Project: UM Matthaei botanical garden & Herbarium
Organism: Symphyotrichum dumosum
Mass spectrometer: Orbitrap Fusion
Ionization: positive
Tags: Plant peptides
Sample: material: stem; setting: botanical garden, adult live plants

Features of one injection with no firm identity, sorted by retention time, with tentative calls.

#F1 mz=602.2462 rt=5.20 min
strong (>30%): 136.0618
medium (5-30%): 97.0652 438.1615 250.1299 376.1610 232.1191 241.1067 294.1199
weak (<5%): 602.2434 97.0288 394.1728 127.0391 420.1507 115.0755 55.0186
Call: Ion formula probably C27H40NO14+. A better scan would help confirm this.

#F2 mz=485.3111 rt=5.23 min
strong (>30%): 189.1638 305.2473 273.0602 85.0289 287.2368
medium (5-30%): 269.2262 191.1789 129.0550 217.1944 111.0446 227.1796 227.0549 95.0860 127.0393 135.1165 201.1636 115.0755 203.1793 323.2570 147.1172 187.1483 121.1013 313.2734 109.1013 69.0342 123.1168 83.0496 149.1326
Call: Ion C26H45O8+, likely [M+H]+ of C26H44O8; structure open.
Peaks:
69.0342 C4H5O+
83.0496 C5H7O+
85.0289 C4H5O2+
95.0860 C7H11+
109.1013 C8H13+
111.0446 C6H7O2+
115.0755 C6H11O2+
121.1013 C9H13+
123.1168 C9H15+
127.0393 C6H7O3+
129.0550 C6H9O3+
135.1165 C10H15+
147.1172 C11H15+
149.1326 C11H17+
187.1483 C14H19+
189.1638 C14H21+
191.1789 C14H23+
201.1636 C15H21+
203.1793 C15H23+
217.1944 C16H25+
227.0549 C10H11O6+
227.1796 C17H23+
273.0602 C11H13O8+
287.2368 C20H31O+
305.2473 C20H33O2+
313.2734 C19H37O3+
323.2570 C20H35O3+

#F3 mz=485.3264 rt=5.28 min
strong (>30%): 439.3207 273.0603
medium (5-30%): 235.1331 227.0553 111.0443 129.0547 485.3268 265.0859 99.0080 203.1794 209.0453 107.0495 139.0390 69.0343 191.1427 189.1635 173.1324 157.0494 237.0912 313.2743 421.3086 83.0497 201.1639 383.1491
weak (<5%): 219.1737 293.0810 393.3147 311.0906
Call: Ion C30H45O5+, likely [M+H]+ of C30H44O5; structure open.
Ranked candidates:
CC1(C)CCC2(C(=O)O)CCC3(C)C(CCC4C5(C)C=CC(=O)C(C)(C(=O)O)C5CCC43C)C2C1 as [M+H]+, p=6%
Medicagenic acid, CC1(C)CCC2(C(=O)O)CCC3(C)C(=CCC4C5(C)CC(O)C(O)C(C)(C(=O)O)C5CCC43C)C2C1 as [M+H-H2O]+, p=6%
not listed, p=88%
Peaks:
69.0343 C4H5O+
83.0497 C5H7O+
99.0080 C4H3O3+
107.0495 C7H7O+
111.0443 C6H7O2+
129.0547 C6H9O3+
139.0390 C7H7O3+
157.0494 C7H9O4+
173.1324 C13H17+
189.1635 C14H21+
191.1427 C13H19O+
201.1639 C15H21+
203.1794 C15H23+
209.0453 C10H9O5+
219.1737 C15H23O+
235.1331 C14H19O3+
237.0912 C16H13O2+
265.0859 C17H13O3+
313.2743 C19H37O3+
393.3147 C28H41O+
421.3086 C29H41O2+
439.3207 C29H43O3+
485.3268 C30H45O5+ precursor
